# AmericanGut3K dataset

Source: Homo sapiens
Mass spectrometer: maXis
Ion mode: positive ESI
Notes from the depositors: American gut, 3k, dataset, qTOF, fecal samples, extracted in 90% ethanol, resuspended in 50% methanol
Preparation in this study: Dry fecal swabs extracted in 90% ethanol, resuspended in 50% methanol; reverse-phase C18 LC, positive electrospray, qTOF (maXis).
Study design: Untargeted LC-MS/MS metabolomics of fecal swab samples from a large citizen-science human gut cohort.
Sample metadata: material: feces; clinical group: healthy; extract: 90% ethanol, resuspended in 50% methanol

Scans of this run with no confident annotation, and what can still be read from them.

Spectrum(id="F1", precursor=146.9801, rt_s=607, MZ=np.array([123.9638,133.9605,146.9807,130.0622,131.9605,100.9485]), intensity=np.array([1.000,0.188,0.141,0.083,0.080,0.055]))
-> Likely inorganic or metal-containing ion.

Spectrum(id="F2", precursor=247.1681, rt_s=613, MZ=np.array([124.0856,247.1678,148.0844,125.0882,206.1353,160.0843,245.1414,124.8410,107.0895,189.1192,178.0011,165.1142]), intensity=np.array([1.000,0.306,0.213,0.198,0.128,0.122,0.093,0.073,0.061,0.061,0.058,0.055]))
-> Ion formula probably C16H23O2+. A better scan would help confirm this. Much of the strong signal is not assigned to this ion.

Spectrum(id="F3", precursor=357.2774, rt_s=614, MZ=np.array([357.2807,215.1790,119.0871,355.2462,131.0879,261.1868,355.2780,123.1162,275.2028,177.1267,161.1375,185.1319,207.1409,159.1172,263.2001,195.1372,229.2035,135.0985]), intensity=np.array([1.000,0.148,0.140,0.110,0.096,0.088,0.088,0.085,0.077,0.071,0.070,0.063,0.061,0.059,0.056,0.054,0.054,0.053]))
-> By mass alone: 159.1172 C12H15+, 123.1162 C9H15+. Formula: undetermined. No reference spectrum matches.

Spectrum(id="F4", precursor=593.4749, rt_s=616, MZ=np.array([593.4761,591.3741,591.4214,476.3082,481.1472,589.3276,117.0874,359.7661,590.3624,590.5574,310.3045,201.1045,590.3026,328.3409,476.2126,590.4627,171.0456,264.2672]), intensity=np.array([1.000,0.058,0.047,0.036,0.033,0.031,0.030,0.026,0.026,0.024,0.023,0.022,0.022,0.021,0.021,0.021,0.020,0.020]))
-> Ion formula probably C36H65O6+. A better scan would help confirm this.

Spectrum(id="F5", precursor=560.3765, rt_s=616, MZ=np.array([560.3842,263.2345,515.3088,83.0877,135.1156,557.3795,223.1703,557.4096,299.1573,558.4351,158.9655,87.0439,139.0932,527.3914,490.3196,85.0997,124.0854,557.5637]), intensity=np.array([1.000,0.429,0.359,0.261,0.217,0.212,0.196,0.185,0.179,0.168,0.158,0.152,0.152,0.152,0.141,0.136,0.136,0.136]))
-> By mass alone: 87.0439 C4H7O2+. Formula: undetermined. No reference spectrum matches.

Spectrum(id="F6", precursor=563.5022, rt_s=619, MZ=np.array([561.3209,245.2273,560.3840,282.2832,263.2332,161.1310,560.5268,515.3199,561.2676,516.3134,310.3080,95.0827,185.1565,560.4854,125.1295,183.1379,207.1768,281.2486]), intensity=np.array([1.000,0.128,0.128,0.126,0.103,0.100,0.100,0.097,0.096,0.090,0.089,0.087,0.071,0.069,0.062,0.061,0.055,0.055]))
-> Ion formula C36H67O4+; adduct and structure open. A better scan would help confirm this. Much of the strong signal is not assigned to this ion.

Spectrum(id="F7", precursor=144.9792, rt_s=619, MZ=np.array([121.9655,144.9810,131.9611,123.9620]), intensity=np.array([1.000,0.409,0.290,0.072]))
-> Likely inorganic or metal-containing ion. A better scan would help confirm this.

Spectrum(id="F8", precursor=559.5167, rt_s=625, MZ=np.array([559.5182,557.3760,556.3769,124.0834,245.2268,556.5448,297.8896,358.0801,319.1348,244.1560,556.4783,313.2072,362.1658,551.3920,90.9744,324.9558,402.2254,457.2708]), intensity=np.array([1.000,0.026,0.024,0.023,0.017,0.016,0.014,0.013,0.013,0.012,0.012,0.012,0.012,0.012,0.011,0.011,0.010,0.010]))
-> Ion formula probably C34H68N2NaO2+. Another ion of the same compound would help confirm this.

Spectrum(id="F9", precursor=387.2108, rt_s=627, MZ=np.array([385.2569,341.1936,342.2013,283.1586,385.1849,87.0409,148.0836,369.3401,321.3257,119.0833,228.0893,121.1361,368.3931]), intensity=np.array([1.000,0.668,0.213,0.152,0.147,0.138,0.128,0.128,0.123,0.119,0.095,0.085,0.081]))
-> Ion formula probably C22H31N2O2S+. A better scan would help confirm this.
